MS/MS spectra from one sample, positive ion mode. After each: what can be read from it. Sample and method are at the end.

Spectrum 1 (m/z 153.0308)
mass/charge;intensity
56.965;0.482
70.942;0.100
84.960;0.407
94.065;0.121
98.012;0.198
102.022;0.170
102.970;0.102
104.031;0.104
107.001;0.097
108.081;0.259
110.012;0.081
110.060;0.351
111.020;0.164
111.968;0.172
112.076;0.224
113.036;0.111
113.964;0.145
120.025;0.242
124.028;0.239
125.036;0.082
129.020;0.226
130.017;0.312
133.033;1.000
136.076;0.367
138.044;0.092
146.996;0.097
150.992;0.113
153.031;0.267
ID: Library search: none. Formula: undetermined. Losses from the precursor: C2H2O to 111.020. Retention 0.9 min.

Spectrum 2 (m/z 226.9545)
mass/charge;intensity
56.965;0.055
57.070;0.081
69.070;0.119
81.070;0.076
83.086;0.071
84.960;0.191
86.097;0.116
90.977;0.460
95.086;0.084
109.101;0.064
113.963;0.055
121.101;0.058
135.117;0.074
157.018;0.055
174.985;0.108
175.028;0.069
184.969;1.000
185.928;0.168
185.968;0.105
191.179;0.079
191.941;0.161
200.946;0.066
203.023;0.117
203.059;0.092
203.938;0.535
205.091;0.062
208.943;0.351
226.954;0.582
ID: Reads as inorganic or metal-containing ion. Retention 1.7 min.

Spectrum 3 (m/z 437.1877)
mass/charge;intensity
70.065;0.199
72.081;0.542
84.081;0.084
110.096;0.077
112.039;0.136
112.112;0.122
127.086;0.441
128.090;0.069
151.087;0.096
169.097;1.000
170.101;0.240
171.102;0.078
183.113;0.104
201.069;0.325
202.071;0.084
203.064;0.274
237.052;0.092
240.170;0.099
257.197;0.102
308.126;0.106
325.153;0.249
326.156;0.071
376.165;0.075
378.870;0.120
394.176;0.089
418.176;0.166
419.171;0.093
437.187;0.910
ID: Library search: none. Formula: undetermined. Small ions: 169.097 C8H13N2O2+, 151.087 C8H11N2O+, 127.086 C6H11N2O+, 112.112 C7H14N+, 112.039 C5H6NO2+, 110.096 C7H12N+, 84.081 C5H10N+, 72.081 C4H10N+, 70.065 C4H8N+. Commonly read as 70.065 (proline immonium), though other structures fit. Retention 0.5 min.

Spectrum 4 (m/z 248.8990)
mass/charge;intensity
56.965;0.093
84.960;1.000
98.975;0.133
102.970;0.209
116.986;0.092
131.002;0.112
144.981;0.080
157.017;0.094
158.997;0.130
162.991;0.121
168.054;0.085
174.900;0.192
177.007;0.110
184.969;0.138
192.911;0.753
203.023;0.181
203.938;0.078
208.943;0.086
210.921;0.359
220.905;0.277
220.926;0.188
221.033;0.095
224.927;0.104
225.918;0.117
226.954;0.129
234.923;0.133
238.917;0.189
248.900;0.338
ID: Reads as inorganic or metal-containing ion. Retention 1.1 min.

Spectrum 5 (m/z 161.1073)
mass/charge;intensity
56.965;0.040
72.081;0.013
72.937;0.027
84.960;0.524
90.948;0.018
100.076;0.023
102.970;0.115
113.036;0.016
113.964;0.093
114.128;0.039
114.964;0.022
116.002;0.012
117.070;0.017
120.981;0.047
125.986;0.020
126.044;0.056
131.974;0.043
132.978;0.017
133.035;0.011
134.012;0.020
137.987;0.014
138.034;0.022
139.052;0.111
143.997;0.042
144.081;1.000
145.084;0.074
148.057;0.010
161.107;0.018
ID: Ion C10H13N2+, likely [M+H]+ of C10H12N2; structure open. Retention 1.6 min.
Peaks: m/z 144.081 C10H10N+ (loss of NH3); m/z 161.107 C10H13N2+ precursor
Possible structures for C10H12N2 [M+H]+ (probability): Tryptamine, NCCc1c[nH]c2ccccc12 (18%); something else (82%)

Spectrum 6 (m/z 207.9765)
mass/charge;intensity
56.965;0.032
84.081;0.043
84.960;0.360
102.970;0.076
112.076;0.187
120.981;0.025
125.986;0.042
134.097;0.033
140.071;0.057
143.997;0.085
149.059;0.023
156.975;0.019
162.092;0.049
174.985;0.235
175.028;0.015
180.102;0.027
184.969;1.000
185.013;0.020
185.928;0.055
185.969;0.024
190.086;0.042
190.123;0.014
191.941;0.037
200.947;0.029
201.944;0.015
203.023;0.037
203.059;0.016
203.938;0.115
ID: Reads as inorganic or metal-containing ion. Retention 1.9 min.

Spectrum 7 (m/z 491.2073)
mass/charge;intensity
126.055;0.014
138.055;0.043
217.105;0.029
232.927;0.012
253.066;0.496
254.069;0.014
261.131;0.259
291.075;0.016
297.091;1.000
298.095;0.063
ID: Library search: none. Formula: undetermined. Retention 0.6 min.

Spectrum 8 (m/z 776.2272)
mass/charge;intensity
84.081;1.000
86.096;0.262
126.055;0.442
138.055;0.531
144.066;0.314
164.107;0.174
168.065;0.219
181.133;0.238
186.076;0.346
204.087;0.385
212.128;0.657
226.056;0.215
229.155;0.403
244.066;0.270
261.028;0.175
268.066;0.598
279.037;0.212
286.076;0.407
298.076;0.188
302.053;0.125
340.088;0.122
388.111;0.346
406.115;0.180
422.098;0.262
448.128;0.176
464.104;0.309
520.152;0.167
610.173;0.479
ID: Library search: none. Formula: undetermined. Small ions: 164.107 C10H14NO+, 144.066 C6H10NO3+, 138.055 C7H8NO2+, 126.055 C6H8NO2+, 86.096 C5H12N+, 84.081 C5H10N+. Commonly read as 86.096 (leucine or isoleucine immonium), 84.081 (lysine or pipecolate immonium), though other structures fit. Retention 0.3 min.

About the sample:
Species: Homo sapiens
Acquired on: Q Exactive
Study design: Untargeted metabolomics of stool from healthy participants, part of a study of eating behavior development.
This injection: extract: ethanol-water (9:1); clinical group: healthy; material: stool; method: C18 RP-UHPLC, Q Exactive, positive mode
Title: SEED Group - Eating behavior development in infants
